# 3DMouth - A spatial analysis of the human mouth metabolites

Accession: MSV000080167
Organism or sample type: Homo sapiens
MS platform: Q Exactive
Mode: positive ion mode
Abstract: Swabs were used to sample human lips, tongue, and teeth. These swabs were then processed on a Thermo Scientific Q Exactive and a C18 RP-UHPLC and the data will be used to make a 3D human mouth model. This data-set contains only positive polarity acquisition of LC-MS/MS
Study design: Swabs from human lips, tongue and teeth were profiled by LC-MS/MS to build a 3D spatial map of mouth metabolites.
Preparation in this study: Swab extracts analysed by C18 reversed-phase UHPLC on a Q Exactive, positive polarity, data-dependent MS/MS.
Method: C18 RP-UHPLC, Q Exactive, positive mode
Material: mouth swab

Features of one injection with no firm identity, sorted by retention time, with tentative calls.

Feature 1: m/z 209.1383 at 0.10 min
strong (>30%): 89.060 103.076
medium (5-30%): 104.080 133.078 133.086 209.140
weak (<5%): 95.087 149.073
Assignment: [M+H]+ of C9H20O5, probably COCCOCCOCCOCCO. Class: Organooxygen compounds.
Structure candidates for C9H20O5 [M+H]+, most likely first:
  COCCOCCOCCOCCO: 70%
  something else: 30%
Peaks:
  m/z 209.140 C9H21O5+ precursor
  m/z 103.076 C5H11O2+ from *CCOCCOC
  m/z 95.087 C7H11+
  m/z 89.060 C4H9O2+

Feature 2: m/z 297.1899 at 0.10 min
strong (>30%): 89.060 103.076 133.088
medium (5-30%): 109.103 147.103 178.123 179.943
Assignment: Tentatively hexaethylene glycol monomethyl ether, COCCOCCOCCOCCOCCOCCO or a related isomer (C13H28O7, [M+H]+). Class: Organooxygen compounds.
Structure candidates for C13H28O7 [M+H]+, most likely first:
  hexaethylene glycol monomethyl ether, COCCOCCOCCOCCOCCOCCO: 44%
  something else: 56%
Peaks:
  m/z 147.103 C7H15O3+
  m/z 103.076 C5H11O2+
  m/z 89.060 C4H9O2+

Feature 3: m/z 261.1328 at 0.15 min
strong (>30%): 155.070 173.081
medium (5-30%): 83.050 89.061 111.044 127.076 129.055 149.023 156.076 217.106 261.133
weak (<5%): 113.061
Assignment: Probably not a sample metabolite as such: magnesium adduct ion, MgC12H19N3O2+.

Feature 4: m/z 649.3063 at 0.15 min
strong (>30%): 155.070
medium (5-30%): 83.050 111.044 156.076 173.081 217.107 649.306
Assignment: Best ion formula, uncertain: C30H49O15+.
Structure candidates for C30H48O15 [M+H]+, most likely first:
  O=C1CCCCC(=O)OCCOCCOC(=O)CCCCC(=O)OCCOCCOC(=O)CCCCC(=O)OCCOCCO1 (in silico): 22%
  something else: 78%
Peaks:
  m/z 649.306 C30H49O15+ precursor
  m/z 217.107 C10H17O5+
  m/z 173.081 C8H13O4+
  m/z 111.044 C6H7O2+

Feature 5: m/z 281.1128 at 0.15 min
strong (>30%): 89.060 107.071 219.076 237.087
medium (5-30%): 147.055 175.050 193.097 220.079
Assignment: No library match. Candidate ion formulas, none certain: C13H17N2O5+ 0.77. If right, neutral C13H16N2O5, [M+H]+. Under C13H17N2O5+: peaks explained: 237.087 C11H13N2O4+, 219.076 C11H11N2O3+, 193.097 C10H13N2O2+, 175.050 C9H7N2O2+, 147.055 C8H7N2O+, 107.071 C4H11O3+, 89.060 C4H9O2+.

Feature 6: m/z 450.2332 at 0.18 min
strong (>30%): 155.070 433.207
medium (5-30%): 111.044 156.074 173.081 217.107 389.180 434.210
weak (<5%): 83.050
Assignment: [M+NH4]+ of C20H32O10, probably 1,4,7,14,17,20-hexaoxacyclohexacosane-8,13,21,26-tetrone, O=C1CCCCC(=O)OCCOCCOC(=O)CCCCC(=O)OCCOCCO1. Class: Carboxylic acids and derivatives.
Structure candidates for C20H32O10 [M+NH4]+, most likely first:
  1,4,7,14,17,20-hexaoxacyclohexacosane-8,13,21,26-tetrone, O=C1CCCCC(=O)OCCOCCOC(=O)CCCCC(=O)OCCOCCO1: 74%
  something else: 26%
Peaks:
  m/z 433.207 C20H33O10+ (loss of NH3)
  m/z 389.180 C18H29O9+ (loss of C2H7NO)
  m/z 217.107 C10H17O5+
  m/z 173.081 C8H13O4+
  m/z 111.044 C6H7O2+

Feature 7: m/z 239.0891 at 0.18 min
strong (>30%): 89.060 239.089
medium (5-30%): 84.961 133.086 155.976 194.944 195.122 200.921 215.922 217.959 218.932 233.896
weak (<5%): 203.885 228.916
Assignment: Ion formula C10H16NaO5+; adduct and structure open. This ion alone may not settle the call.

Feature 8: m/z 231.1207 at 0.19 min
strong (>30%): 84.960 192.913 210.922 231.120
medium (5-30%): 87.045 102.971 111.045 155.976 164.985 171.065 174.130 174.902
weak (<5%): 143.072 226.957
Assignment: Best ion formula, uncertain: C9H20NaO5+. This scan alone may not settle the call. Much of the strong signal is not assigned to this ion.

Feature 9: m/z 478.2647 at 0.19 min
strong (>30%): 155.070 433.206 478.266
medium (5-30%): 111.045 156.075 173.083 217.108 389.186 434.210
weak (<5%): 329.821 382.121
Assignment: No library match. Candidate ion formulas, none certain: C22H40NO10+ 0.64. Under C22H40NO10+: assigned ions: 433.206 C20H33O10+, 217.108 C10H17O5+.

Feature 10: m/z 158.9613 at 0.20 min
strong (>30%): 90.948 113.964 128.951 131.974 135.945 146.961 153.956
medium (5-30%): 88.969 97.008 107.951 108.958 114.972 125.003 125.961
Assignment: Likely inorganic or metal-containing ion.

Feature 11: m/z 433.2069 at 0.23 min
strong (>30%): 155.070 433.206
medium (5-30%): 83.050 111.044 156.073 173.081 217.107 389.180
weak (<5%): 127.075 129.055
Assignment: [M+H]+ of C20H32O10; best candidate, uncertain: 1,4,7,14,17,20-hexaoxacyclohexacosane-8,13,21,26-tetrone, O=C1CCCCC(=O)OCCOCCOC(=O)CCCCC(=O)OCCOCCO1.
Structure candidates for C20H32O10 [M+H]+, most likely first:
  1,4,7,14,17,20-hexaoxacyclohexacosane-8,13,21,26-tetrone, O=C1CCCCC(=O)OCCOCCOC(=O)CCCCC(=O)OCCOCCO1: 67%
  something else: 33%
Peaks:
  m/z 433.206 C20H33O10+ precursor
  m/z 389.180 C18H29O9+ (loss of C2H4O)
  m/z 217.107 C10H17O5+
  m/z 173.081 C8H13O4+
  m/z 129.055 C6H9O3+
  m/z 127.075 C7H11O2+
  m/z 111.044 C6H7O2+
  m/z 83.050 C5H7O+

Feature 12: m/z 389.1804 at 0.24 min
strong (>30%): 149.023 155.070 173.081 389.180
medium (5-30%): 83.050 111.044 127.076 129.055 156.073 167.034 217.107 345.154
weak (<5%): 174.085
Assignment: [M+H]+ of C18H28O9; best candidate, uncertain: 1,4,7,14,17-pentaoxacyclotricosane-8,13,18,23-tetrone, O=C1CCCCC(=O)OCCOC(=O)CCCCC(=O)OCCOCCO1.
Structure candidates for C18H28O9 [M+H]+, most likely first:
  1,4,7,14,17-pentaoxacyclotricosane-8,13,18,23-tetrone, O=C1CCCCC(=O)OCCOC(=O)CCCCC(=O)OCCOCCO1: 65%
  something else: 35%
Peaks:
  m/z 389.180 C18H29O9+ precursor
  m/z 345.154 C16H25O8+ (loss of C2H4O)
  m/z 217.107 C10H17O5+
  m/z 173.081 C8H13O4+
  m/z 167.034 C8H7O4+
  m/z 149.023 C8H5O3+
  m/z 129.055 C6H9O3+
  m/z 127.076 C7H11O2+
  m/z 111.044 C6H7O2+
  m/z 83.050 C5H7O+

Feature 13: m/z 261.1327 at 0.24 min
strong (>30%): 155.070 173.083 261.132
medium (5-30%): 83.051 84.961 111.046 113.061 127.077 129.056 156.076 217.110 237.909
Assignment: Probably not a sample metabolite as such: magnesium adduct ion, MgC12H19N3O2+.

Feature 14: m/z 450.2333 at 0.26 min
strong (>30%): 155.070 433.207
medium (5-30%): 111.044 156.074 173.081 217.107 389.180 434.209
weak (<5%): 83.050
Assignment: [M+NH4]+ of C20H32O10, probably 1,4,7,14,17,20-hexaoxacyclohexacosane-8,13,21,26-tetrone, O=C1CCCCC(=O)OCCOCCOC(=O)CCCCC(=O)OCCOCCO1. Class: Carboxylic acids and derivatives.
Structure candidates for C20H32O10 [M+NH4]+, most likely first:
  1,4,7,14,17,20-hexaoxacyclohexacosane-8,13,21,26-tetrone, O=C1CCCCC(=O)OCCOCCOC(=O)CCCCC(=O)OCCOCCO1: 74%
  something else: 26%
Peaks:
  m/z 433.207 C20H33O10+ (loss of NH3)
  m/z 389.180 C18H29O9+ (loss of C2H7NO)
  m/z 217.107 C10H17O5+
  m/z 173.081 C8H13O4+
  m/z 111.044 C6H7O2+

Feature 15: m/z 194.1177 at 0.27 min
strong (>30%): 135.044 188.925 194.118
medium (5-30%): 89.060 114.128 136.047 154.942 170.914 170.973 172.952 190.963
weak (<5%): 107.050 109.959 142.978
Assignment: Ion formula C11H16NO2+; adduct and structure open.

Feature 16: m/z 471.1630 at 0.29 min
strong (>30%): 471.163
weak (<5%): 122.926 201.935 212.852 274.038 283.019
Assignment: Ion formula C20H32KO10+; adduct and structure open. This ion alone may not settle the call.

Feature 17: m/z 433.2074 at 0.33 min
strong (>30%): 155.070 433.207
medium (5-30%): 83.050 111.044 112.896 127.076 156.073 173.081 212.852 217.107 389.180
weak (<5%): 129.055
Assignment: [M+H]+ of C20H32O10; best candidate, uncertain: 1,4,7,14,17,20-hexaoxacyclohexacosane-8,13,21,26-tetrone, O=C1CCCCC(=O)OCCOCCOC(=O)CCCCC(=O)OCCOCCO1. Class: Carboxylic acids and derivatives.
Structure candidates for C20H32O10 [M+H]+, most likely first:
  1,4,7,14,17,20-hexaoxacyclohexacosane-8,13,21,26-tetrone, O=C1CCCCC(=O)OCCOCCOC(=O)CCCCC(=O)OCCOCCO1: 65%
  something else: 35%
Peaks:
  m/z 433.207 C20H33O10+ precursor
  m/z 389.180 C18H29O9+ (loss of C2H4O)
  m/z 217.107 C10H17O5+
  m/z 173.081 C8H13O4+
  m/z 129.055 C6H9O3+
  m/z 127.076 C7H11O2+
  m/z 111.044 C6H7O2+
  m/z 83.050 C5H7O+

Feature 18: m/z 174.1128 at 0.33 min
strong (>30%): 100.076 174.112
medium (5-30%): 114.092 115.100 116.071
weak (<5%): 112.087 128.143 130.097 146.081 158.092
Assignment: C8H16NO3+; most likely C8H15NO3 as [M+H]+. No structure assigned.
Structure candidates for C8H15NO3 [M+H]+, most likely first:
  CC(=O)CC(C)NC(C)C(=O)O: 13%
  something else: 87%
Peaks:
  m/z 174.112 C8H16NO3+ precursor
  m/z 146.081 C6H12NO3+ (loss of C2H4)
  m/z 116.071 C5H10NO2+ (loss of C3H6O)
  m/z 114.092 C6H12NO+ (loss of C2H4O2)
  m/z 100.076 C5H10NO+ (loss of C3H6O2)

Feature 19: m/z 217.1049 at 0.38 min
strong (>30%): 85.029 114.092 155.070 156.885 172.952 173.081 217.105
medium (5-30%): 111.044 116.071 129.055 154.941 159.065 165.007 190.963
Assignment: Best ion formula, uncertain: C9H14N4NaO+. This scan alone may not settle the call. Much of the strong signal is not assigned to this ion.

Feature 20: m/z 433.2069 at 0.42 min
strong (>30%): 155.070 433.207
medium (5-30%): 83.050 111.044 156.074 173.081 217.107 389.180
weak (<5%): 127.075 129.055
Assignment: [M+H]+ of C20H32O10; best candidate, uncertain: 1,4,7,14,17,20-hexaoxacyclohexacosane-8,13,21,26-tetrone, O=C1CCCCC(=O)OCCOCCOC(=O)CCCCC(=O)OCCOCCO1.
Structure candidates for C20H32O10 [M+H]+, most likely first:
  1,4,7,14,17,20-hexaoxacyclohexacosane-8,13,21,26-tetrone, O=C1CCCCC(=O)OCCOCCOC(=O)CCCCC(=O)OCCOCCO1: 67%
  something else: 33%
Peaks:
  m/z 433.207 C20H33O10+ precursor
  m/z 389.180 C18H29O9+ (loss of C2H4O)
  m/z 217.107 C10H17O5+
  m/z 173.081 C8H13O4+
  m/z 129.055 C6H9O3+
  m/z 127.075 C7H11O2+
  m/z 111.044 C6H7O2+
  m/z 83.050 C5H7O+

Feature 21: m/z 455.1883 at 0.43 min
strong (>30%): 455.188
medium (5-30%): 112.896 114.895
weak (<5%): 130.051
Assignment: Ion formula C20H32NaO10+; adduct and structure open. This ion alone may not settle the call.

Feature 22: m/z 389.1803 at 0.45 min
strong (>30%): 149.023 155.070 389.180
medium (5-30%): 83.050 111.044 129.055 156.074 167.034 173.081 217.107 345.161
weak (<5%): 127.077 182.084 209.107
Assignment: [M+H]+ of C18H28O9; best candidate, uncertain: 1,4,7,14,17-pentaoxacyclotricosane-8,13,18,23-tetrone, O=C1CCCCC(=O)OCCOC(=O)CCCCC(=O)OCCOCCO1.
Structure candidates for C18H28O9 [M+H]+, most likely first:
  1,4,7,14,17-pentaoxacyclotricosane-8,13,18,23-tetrone, O=C1CCCCC(=O)OCCOC(=O)CCCCC(=O)OCCOCCO1: 65%
  something else: 35%
Peaks:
  m/z 389.180 C18H29O9+ precursor
  m/z 217.107 C10H17O5+
  m/z 173.081 C8H13O4+
  m/z 167.034 C8H7O4+
  m/z 149.023 C8H5O3+
  m/z 129.055 C6H9O3+
  m/z 111.044 C6H7O2+
  m/z 83.050 C5H7O+

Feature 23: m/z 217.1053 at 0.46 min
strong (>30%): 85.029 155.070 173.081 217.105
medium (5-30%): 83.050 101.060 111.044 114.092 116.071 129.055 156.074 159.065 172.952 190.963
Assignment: Best ion formula, uncertain: C9H14N4NaO+. This scan alone may not settle the call.

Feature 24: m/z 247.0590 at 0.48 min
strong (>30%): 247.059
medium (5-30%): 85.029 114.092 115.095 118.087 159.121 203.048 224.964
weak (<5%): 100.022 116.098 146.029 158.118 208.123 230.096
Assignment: Best ion formula, uncertain: C9H12KN4O2+. This ion alone may not settle the call.

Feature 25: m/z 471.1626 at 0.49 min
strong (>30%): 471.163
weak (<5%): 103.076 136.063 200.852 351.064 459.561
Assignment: Ion formula C20H32KO10+; adduct and structure open. This ion alone may not settle the call.

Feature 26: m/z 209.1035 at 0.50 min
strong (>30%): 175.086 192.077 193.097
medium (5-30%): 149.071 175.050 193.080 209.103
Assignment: C9H13N4O2+; most likely C9H12N4O2 as [M+H]+. No structure assigned.
Structure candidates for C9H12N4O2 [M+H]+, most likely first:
  [3-(carbamoylamino)-4-methylphenyl]urea, Cc1ccc(NC(N)=O)cc1NC(N)=O: 41%
  [3-(carbamoylamino)-2-methylphenyl]urea, Cc1c(NC(N)=O)cccc1NC(N)=O: 3%
  something else: 56%
Peaks:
  m/z 209.103 C9H13N4O2+ precursor
  m/z 192.077 C9H10N3O2+ (loss of NH3)
  m/z 149.071 C8H9N2O+ (loss of CH4N2O)

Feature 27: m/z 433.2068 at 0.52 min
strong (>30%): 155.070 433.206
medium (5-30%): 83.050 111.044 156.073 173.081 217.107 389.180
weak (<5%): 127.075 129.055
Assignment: [M+H]+ of C20H32O10; best candidate, uncertain: 1,4,7,14,17,20-hexaoxacyclohexacosane-8,13,21,26-tetrone, O=C1CCCCC(=O)OCCOCCOC(=O)CCCCC(=O)OCCOCCO1.
Structure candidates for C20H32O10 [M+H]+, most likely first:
  1,4,7,14,17,20-hexaoxacyclohexacosane-8,13,21,26-tetrone, O=C1CCCCC(=O)OCCOCCOC(=O)CCCCC(=O)OCCOCCO1: 67%
  something else: 33%
Peaks:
  m/z 433.206 C20H33O10+ precursor
  m/z 389.180 C18H29O9+ (loss of C2H4O)
  m/z 217.107 C10H17O5+
  m/z 173.081 C8H13O4+
  m/z 129.055 C6H9O3+
  m/z 127.075 C7H11O2+
  m/z 111.044 C6H7O2+
  m/z 83.050 C5H7O+

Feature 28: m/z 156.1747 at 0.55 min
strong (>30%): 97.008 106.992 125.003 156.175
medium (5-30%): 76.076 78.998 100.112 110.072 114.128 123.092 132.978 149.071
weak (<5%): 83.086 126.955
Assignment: Ion formula C10H22N+; adduct and structure open. Much of the strong signal is not assigned to this ion.

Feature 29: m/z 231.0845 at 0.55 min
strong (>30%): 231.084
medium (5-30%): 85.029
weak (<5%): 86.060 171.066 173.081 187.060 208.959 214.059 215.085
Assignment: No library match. Candidate ion formulas, none certain: C9H12N4NaO2+ 0.25. Losses from the precursor: NH3 to 214.059. Fragments with one fitting formula: 86.060 C4H8NO+.
